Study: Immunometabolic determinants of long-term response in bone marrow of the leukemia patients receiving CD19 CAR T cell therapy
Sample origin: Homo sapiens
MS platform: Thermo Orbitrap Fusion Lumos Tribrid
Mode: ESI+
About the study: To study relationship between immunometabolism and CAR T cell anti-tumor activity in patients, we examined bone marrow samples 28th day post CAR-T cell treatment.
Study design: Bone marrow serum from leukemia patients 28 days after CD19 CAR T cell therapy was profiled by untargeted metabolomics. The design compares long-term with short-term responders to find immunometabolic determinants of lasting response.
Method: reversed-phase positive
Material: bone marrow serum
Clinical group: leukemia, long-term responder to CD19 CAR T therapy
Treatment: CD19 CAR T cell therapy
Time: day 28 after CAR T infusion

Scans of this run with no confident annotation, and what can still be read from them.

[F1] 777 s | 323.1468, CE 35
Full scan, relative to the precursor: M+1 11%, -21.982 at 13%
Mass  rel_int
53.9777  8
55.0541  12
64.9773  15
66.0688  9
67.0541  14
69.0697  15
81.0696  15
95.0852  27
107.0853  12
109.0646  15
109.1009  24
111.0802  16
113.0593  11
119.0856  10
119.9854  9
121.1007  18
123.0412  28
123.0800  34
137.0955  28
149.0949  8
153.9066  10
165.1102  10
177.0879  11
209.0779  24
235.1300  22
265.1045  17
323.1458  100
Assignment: C15H24NaO6+; most likely C15H24O6 as [M+Na]+. No structure assigned.
Annotated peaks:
  323.1458 C15H24NaO6+ precursor
  265.1045 C12H18NaO5+ loss of C3H6O
  235.1300 C12H20NaO3+ loss of C3H4O3
  209.0779 C9H14NaO4+
  177.0879 C9H14NaO2+
  149.0949 C10H13O+
  137.0955 C9H13O+
  123.0800 C8H11O+
  123.0412 C5H8NaO2+
  121.1007 C9H13+
  119.0856 C9H11+
  113.0593 C6H9O2+
  111.0802 C7H11O+
  109.1009 C8H13+
  109.0646 C7H9O+
  107.0853 C8H11+
  95.0852 C7H11+
  81.0696 C6H9+
  69.0697 C5H9+
  67.0541 C5H7+
  55.0541 C4H7+

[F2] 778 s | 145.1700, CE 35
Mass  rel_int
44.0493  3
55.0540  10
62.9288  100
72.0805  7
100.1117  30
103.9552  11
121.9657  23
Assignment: Tentative composition C8H21N2+. Much of the strong signal is not assigned to this ion. The spectrum may be mixed.

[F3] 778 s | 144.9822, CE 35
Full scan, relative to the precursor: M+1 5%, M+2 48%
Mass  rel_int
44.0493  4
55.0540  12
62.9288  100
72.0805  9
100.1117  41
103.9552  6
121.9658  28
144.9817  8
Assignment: Likely inorganic or metal-containing ion. This scan alone may not settle the call.

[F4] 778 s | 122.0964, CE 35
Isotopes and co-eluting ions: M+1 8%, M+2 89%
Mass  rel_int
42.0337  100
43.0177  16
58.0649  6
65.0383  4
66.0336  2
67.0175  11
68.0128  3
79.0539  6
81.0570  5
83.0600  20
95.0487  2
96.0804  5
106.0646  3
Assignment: C8H12N+; most likely C8H11N as [M+H]+. No structure assigned.
Structure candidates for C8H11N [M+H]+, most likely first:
  Phenethylamine, NCCc1ccccc1 (9%)
  2,6-Xylidine, Cc1cccc(C)c1N (4%)
  not listed (87%)
Annotated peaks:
  96.0804 C6H10N+ loss of C2H2
  79.0539 C6H7+ loss of C2H5N
  65.0383 C5H5+ loss of C3H7N
  58.0649 C3H8N+ loss of C5H4
  42.0337 C2H4N+ loss of C6H8

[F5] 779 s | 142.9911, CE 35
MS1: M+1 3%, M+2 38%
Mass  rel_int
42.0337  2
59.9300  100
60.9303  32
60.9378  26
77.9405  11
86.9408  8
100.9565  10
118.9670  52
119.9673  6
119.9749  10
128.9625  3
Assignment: Likely inorganic or metal-containing ion.

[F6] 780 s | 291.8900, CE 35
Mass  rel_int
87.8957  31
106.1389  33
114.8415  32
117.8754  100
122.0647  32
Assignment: Likely inorganic or metal-containing ion.

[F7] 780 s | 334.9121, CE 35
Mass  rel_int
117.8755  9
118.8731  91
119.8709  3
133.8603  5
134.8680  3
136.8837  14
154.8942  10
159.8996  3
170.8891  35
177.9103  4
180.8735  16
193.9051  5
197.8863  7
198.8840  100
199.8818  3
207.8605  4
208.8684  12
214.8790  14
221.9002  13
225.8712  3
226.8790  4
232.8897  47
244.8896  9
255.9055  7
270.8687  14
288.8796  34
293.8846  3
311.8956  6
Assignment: Likely inorganic or metal-containing ion.

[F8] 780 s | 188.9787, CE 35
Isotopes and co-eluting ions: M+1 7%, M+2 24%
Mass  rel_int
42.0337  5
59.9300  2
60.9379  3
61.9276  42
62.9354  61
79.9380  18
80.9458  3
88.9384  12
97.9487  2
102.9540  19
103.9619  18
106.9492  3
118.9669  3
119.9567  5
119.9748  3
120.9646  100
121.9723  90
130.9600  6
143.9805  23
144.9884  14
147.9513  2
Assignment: Likely inorganic or metal-containing ion.

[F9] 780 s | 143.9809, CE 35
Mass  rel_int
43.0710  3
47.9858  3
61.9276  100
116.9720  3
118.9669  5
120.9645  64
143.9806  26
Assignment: Likely inorganic or metal-containing ion. The spectrum may be mixed.

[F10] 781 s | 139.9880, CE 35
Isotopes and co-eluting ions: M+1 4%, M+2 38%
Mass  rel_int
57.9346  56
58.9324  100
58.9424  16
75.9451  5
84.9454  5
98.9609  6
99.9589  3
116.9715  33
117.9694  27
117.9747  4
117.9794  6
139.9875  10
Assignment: Likely inorganic or metal-containing ion.

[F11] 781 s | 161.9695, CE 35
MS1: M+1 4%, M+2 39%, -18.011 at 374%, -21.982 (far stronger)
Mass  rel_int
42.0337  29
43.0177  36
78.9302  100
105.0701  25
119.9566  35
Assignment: Likely inorganic or metal-containing ion. This scan alone may not settle the call.

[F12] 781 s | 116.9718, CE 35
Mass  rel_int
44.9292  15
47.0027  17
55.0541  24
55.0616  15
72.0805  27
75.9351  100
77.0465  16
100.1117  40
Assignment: Not annotated. The spectrum may be mixed.

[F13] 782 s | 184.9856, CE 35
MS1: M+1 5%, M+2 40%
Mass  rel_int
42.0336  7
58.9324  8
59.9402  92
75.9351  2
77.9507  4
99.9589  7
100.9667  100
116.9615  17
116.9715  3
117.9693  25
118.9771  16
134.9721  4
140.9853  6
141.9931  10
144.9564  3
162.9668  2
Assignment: Likely inorganic or metal-containing ion.

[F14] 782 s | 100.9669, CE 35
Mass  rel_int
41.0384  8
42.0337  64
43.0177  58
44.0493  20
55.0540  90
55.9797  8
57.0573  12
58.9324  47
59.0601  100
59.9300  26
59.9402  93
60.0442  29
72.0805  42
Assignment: Unassigned. The spectrum may be mixed.

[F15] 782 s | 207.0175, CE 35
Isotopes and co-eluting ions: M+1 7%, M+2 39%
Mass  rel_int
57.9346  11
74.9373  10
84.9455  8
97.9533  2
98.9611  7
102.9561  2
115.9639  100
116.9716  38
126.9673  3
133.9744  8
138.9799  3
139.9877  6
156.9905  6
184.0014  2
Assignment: Likely inorganic or metal-containing ion.

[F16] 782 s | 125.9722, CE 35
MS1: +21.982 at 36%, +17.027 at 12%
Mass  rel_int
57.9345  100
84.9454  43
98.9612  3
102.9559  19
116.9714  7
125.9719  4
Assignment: Likely inorganic or metal-containing ion.

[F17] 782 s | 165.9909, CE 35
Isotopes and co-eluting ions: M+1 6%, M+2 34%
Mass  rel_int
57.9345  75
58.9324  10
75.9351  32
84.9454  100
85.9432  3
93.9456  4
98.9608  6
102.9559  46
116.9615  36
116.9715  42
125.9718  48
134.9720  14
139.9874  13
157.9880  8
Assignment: Likely inorganic or metal-containing ion.

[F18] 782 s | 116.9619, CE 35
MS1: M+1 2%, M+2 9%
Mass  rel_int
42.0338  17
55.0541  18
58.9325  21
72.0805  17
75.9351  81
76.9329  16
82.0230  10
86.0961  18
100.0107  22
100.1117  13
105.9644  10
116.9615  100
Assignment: No confident match or formula.

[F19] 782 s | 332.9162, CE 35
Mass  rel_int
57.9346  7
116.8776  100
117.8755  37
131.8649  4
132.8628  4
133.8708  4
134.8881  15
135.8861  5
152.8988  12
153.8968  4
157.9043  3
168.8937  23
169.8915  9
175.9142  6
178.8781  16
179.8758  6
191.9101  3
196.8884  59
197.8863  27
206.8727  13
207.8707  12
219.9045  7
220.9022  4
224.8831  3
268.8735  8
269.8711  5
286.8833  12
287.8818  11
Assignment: Likely inorganic or metal-containing ion.
